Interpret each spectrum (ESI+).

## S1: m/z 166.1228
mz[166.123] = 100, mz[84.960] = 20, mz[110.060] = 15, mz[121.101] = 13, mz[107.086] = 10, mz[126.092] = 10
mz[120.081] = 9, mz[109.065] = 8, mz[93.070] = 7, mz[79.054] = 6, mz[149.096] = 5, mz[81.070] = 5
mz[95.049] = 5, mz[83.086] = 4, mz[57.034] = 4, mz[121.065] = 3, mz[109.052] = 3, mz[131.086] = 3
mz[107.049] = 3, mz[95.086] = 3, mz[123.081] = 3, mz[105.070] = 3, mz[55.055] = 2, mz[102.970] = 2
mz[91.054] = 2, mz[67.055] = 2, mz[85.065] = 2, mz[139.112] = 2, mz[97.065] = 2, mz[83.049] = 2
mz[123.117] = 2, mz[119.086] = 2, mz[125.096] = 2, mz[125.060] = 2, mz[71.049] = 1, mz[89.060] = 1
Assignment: Ion formula C10H16NO+; adduct and structure open. Estimated probability 0.93. Elutes at 155 s.
Assigned peaks: 166.123: C10H16NO+ precursor; 149.096: C10H13O+; 139.112: C9H15O+; 131.086: C10H11+; 126.092: C7H12NO+; 125.096: C8H13O+; 123.117: C9H15+; 123.081: C8H11O+; 121.101: C9H13+; 121.065: C8H9O+; 120.081: C8H10N+; 119.086: C9H11+; 110.060: C6H8NO+; 109.065: C7H9O+; 109.052: C6H7NO+•; 107.086: C8H11+; 107.049: C7H7O+; 105.070: C8H9+; 97.065: C6H9O+; 95.086: C7H11+; 95.049: C6H7O+; 93.070: C7H9+; 91.054: C7H7+; 85.065: C5H9O+; 83.086: C6H11+; 83.049: C5H7O+; 81.070: C6H9+; 79.054: C6H7+; 71.049: C4H7O+; 67.055: C5H7+; 57.034: C3H5O+; 55.055: C4H7+

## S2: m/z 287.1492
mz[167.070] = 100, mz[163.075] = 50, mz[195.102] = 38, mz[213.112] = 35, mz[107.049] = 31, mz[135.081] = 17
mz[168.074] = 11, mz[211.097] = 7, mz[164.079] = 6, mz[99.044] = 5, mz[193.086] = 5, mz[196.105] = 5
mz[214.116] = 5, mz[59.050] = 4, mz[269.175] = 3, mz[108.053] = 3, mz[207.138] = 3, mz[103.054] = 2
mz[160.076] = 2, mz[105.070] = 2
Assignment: Likely formula C14H22O6 ([M+H]+, ion C14H23O6+). Estimated probability 0.86. Elutes at 156 s.
Assigned peaks: 213.112: C11H17O4+; 211.097: C11H15O4+; 195.102: C11H15O3+; 193.086: C11H13O3+; 167.070: C9H11O3+; 135.081: C9H11O+; 107.049: C7H7O+; 99.044: C5H7O2+
Possible structures for C14H22O6 [M+H]+ (probability): COc1cc(CCCO)cc(OC)c1OC(CO)CO: 14%; something else: 86%

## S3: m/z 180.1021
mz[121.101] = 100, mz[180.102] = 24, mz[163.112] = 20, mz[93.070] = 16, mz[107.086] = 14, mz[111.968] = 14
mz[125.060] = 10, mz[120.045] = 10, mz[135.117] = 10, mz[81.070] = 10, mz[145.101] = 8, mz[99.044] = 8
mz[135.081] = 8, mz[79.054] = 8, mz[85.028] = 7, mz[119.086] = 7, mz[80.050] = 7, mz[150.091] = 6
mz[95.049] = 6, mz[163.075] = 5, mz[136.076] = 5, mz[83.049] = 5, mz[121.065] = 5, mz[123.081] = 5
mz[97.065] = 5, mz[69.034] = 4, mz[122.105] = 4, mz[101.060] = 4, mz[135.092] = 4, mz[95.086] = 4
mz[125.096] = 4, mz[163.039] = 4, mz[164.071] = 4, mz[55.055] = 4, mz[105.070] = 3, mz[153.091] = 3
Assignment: Tentative composition C10H14NO2+. May be an in-source fragment. Estimated probability 0.81. Elutes at 155 s.
Assigned peaks: 180.102: C10H14NO2+ precursor; 163.075: C10H11O2+; 150.091: C9H12NO+; 136.076: C8H10NO+; 135.081: C9H11O+; 125.060: C7H9O2+; 123.081: C8H11O+; 121.101: C9H13+; 121.065: C8H9O+; 120.045: C7H6NO+; 119.086: C9H11+; 107.086: C8H11+; 101.060: C5H9O2+; 99.044: C5H7O2+; 97.065: C6H9O+; 95.086: C7H11+; 95.049: C6H7O+; 93.070: C7H9+; 85.028: C4H5O2+; 83.049: C5H7O+; 81.070: C6H9+; 80.050: C5H6N+; 79.054: C6H7+; 69.034: C4H5O+

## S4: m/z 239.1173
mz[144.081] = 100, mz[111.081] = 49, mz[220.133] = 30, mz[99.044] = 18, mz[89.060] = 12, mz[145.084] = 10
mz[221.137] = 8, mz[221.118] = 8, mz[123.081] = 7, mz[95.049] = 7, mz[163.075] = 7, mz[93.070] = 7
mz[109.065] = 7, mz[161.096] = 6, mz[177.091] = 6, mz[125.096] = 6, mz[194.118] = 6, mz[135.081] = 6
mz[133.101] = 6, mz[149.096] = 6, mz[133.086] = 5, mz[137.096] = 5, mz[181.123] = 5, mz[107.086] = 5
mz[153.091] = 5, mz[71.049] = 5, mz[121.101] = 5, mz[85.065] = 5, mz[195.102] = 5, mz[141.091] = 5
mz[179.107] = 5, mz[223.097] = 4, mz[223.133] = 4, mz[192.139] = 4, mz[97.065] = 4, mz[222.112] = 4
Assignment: Fragments with one fitting formula: 149.096 C10H13O+, 144.081 C10H10N+, 137.096 C9H13O+, 135.081 C9H11O+, 133.101 C10H13+, 133.086 C6H13O3+, 123.081 C8H11O+, 111.081 C7H11O+, 109.065 C7H9O+, 107.086 C8H11+, 95.049 C6H7O+, 93.070 C7H9+, 89.060 C4H9O2+. Tentative formulas, best first: C15H15N2O+ (57% of fragment height). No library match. Elutes at 154 s.

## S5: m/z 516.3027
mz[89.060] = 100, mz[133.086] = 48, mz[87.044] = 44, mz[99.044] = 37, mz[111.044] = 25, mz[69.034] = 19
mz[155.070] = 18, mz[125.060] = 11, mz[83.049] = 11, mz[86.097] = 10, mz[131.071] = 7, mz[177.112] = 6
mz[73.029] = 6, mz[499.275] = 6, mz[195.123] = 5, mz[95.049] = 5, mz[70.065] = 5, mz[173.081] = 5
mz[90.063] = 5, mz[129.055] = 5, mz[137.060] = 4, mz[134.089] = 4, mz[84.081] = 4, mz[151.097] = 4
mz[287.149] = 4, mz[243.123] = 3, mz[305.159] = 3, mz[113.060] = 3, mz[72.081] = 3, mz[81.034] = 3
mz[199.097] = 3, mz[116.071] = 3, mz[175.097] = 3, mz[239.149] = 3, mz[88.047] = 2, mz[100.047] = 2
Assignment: Tentative composition C22H46NO12+. Estimated probability 0.69. Elutes at 154 s.
Assigned peaks: 499.275: C22H43O12+; 195.123: C8H19O5+; 177.112: C8H17O4+; 173.081: C8H13O4+; 155.070: C8H11O3+; 137.060: C8H9O2+; 133.086: C6H13O3+; 131.071: C6H11O3+; 129.055: C6H9O3+; 125.060: C7H9O2+; 111.044: C6H7O2+; 99.044: C5H7O2+; 95.049: C6H7O+; 89.060: C4H9O2+; 87.044: C4H7O2+; 83.049: C5H7O+; 73.029: C3H5O2+; 69.034: C4H5O+
Possible structures for C22H42O12 [M+NH4]+ (probability): OCCOCCOCCOCCOC1COC2C(OCCOCCOCCOCCO)COC12: 28%; O=C(CCCCC(=O)OCCOCCOCCOCCO)OCCOCCOCCOCCO: 6%; OCCOCCOCCOCCOCCOC1COC2C(OCCOCCOCCO)COC12 (in silico): 3%; something else: 63%

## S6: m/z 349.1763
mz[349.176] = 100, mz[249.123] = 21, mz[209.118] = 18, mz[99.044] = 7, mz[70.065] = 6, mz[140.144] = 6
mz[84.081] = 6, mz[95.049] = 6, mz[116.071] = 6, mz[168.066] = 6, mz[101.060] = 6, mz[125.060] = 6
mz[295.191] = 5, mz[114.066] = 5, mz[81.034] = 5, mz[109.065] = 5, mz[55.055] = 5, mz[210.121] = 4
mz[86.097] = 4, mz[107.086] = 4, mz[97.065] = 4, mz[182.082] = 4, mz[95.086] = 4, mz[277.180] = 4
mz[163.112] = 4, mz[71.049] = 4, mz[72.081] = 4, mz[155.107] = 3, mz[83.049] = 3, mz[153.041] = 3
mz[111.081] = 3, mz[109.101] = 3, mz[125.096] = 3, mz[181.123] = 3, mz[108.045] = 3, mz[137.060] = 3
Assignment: Likely formula C18H24N2O5 ([M+H]+, ion C18H25N2O5+). This scan alone may not settle the call. Estimated probability 0.70. Elutes at 154 s.
Assigned peaks: 349.176: C18H25N2O5+ precursor; 277.180: C17H25O3+; 249.123: C13H17N2O3+; 209.118: C12H17O3+; 182.082: C9H12NO3+; 181.123: C11H17O2+; 168.066: C8H10NO3+; 163.112: C11H15O+; 155.107: C9H15O2+; 140.144: C9H18N+; 137.060: C8H9O2+; 125.096: C8H13O+; 125.060: C7H9O2+; 116.071: C5H10NO2+; 111.081: C7H11O+; 109.101: C8H13+; 109.065: C7H9O+; 108.045: C6H6NO+; 107.086: C8H11+; 101.060: C5H9O2+; 99.044: C5H7O2+; 97.065: C6H9O+; 95.086: C7H11+; 95.049: C6H7O+; 86.097: C5H12N+; 84.081: C5H10N+; 83.049: C5H7O+; 81.034: C5H5O+; 72.081: C4H10N+; 71.049: C4H7O+; 70.065: C4H8N+; 55.055: C4H7+

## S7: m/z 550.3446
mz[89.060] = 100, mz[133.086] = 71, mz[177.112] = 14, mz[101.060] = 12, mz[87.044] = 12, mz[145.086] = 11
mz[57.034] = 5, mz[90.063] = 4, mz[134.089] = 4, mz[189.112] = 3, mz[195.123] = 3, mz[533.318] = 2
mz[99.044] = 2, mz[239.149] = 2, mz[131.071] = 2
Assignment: Tentatively OCCOCCOCCOCC(COCCOCCO)(COCCOCCO)COCCOCCO or a related isomer (C23H48O13, [M+NH4]+). Estimated probability 0.52. Elutes at 154 s.
Assigned peaks: 177.112: C8H17O4+; 145.086: C7H13O3+; 133.086: C6H13O3+; 101.060: C5H9O2+; 89.060: C4H9O2+; 87.044: C4H7O2+; 57.034: C3H5O+

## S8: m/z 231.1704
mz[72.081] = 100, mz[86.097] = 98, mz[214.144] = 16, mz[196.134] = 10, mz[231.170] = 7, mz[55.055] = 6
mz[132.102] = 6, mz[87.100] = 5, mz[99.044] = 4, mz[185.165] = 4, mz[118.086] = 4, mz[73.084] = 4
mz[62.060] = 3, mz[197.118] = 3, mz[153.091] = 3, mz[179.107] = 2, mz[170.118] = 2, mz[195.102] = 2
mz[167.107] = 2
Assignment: Likely formula C11H22N2O3 ([M+H]+, ion C11H23N2O3+). Likely class: Carboxylic acids and derivatives. Estimated probability 0.99. Elutes at 153 s.
Assigned peaks: 231.170: C11H23N2O3+ precursor; 214.144: C11H20NO3+; 196.134: C11H18NO2+; 132.102: C6H14NO2+; 99.044: C5H7O2+; 86.097: C5H12N+; 72.081: C4H10N+; 55.055: C4H7+
Possible structures for C11H22N2O3 [M+H]+ (probability): Valylleucine, CC(C)CC(NC(=O)C(N)C(C)C)C(=O)O: 17%; ValylIsoleucine, CCC(C)C(NC(=O)C(N)C(C)C)C(=O)O: 11%; something else: 72%

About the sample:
Organism: Homo sapiens
Instrument: Q Exactive
Study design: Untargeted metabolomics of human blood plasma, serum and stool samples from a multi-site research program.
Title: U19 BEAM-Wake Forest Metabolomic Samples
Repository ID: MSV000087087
